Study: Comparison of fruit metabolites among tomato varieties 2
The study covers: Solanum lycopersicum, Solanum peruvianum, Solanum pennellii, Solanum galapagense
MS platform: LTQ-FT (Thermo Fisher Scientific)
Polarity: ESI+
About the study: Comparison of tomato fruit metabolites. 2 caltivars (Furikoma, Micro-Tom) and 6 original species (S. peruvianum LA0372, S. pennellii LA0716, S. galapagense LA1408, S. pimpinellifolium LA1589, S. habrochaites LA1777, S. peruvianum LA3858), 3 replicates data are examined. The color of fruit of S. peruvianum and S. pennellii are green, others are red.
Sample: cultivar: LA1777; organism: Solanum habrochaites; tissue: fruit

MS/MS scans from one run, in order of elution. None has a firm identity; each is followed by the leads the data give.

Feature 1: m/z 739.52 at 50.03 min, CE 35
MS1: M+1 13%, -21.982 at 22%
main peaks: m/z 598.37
Best ion formula, uncertain: C41H73NO8P+. The selected precursor is its M+1 isotope peak.

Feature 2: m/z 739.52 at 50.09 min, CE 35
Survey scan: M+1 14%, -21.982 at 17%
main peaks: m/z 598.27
Best ion formula, uncertain: C41H73NO8P+. The selected precursor is its M+1 isotope peak.

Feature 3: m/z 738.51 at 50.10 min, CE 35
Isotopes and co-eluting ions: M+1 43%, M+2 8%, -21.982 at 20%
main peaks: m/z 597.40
Best ion formula, uncertain: C41H73NO8P+. A better scan would help confirm this.

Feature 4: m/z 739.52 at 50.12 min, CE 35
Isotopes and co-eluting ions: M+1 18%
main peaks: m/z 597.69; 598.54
Best ion formula, uncertain: C41H73NO8P+. The selected precursor is its M+1 isotope peak.

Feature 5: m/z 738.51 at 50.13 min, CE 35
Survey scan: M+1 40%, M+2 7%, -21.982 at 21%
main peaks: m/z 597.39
Best ion formula, uncertain: C41H73NO8P+. A better scan would help confirm this.

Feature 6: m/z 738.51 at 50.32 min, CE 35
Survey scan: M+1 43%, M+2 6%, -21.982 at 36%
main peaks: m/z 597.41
Best ion formula, uncertain: C41H73NO8P+. A better scan would help confirm this.

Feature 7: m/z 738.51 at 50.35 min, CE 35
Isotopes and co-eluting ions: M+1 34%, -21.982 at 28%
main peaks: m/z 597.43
Best ion formula, uncertain: C41H73NO8P+. A better scan would help confirm this.

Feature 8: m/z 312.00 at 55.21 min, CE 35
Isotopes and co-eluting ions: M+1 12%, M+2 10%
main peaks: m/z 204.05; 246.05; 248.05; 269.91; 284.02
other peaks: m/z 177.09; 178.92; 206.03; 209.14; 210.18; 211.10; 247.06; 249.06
Likely inorganic or metal-containing ion. A better scan would help confirm this.

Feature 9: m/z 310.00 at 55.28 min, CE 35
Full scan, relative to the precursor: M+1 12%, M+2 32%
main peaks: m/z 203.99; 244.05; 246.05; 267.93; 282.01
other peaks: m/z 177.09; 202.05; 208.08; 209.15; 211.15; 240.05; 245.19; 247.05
Likely inorganic or metal-containing ion. A better scan would help confirm this.

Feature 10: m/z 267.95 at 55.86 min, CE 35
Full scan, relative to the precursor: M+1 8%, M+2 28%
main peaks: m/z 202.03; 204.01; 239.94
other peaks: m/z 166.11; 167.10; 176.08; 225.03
Likely inorganic or metal-containing ion. A better scan would help confirm this.

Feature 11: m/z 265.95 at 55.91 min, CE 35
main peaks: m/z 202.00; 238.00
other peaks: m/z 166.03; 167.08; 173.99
Likely inorganic or metal-containing ion. A better scan would help confirm this.

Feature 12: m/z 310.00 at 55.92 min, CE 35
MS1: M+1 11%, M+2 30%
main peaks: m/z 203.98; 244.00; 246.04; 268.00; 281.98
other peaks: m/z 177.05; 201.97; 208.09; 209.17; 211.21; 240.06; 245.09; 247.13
Likely inorganic or metal-containing ion. A better scan would help confirm this.

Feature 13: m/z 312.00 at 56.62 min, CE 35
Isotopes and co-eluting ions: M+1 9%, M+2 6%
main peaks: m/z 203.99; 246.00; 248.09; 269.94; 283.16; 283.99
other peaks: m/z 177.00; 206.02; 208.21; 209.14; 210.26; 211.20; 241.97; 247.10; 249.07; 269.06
Likely inorganic or metal-containing ion. A better scan would help confirm this.

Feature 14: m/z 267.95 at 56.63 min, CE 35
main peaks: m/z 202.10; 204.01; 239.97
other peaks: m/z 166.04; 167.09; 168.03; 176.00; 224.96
Likely inorganic or metal-containing ion. A better scan would help confirm this.

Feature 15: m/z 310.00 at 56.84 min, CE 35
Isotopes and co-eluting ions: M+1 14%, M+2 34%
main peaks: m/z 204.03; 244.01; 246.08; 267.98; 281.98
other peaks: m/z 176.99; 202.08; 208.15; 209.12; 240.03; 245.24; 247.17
Likely inorganic or metal-containing ion. A better scan would help confirm this.
